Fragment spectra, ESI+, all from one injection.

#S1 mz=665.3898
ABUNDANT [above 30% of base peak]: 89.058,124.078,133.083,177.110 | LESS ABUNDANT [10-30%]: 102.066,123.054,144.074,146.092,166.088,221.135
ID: Small ions: 89.058 C4H9O2+. RT = 5.7 min

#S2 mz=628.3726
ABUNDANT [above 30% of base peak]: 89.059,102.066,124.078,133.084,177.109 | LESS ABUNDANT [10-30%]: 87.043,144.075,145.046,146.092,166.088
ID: Small ions: 89.059 C4H9O2+, 87.043 C4H7O2+. RT = 5.8 min

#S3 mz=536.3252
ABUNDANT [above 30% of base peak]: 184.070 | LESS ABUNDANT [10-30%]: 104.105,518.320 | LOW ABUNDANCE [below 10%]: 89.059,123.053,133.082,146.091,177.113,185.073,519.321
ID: Best ion formula, uncertain: C26H49NO8P+. What was isolated is the M+2 isotope of that ion. RT = 5.8 min

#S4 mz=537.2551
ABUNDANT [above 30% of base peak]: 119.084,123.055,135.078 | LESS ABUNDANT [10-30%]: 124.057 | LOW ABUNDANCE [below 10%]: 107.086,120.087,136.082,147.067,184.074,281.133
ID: Small ions: 119.084 C9H11+, 107.086 C8H11+. RT = 6.3 min

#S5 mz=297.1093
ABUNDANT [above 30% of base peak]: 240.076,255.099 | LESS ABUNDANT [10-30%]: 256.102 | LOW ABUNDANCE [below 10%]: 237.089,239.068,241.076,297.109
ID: No annotation. RT = 7.0 min

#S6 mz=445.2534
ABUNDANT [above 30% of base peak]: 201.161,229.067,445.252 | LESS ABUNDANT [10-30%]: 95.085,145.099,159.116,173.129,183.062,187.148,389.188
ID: Neutral losses: C4H8 to 389.188. Small ions: 159.116 C12H15+, 95.085 C7H11+. RT = 7.7 min

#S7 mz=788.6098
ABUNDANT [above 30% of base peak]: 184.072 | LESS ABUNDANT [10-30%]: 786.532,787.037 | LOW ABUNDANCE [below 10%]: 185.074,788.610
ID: Best ion formula, uncertain: C44H85NO8P+. What was isolated is the M+2 isotope of that ion. RT = 10.1 min

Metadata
Source given for the study: food metagenome
Instrument: maXis
Study design: A reference collection of about 3500 food and beverage samples from the Global FoodOmics Project, analysed by untargeted LC-MS/MS to support a food-specific spectral search tool. The runs are not arranged as a controlled experiment with comparison groups.
Material: food and beverage
Method: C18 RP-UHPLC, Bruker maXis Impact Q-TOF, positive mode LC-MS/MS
Extract: ethanol
Dataset: Global Foodomics dataset 3500
MassIVE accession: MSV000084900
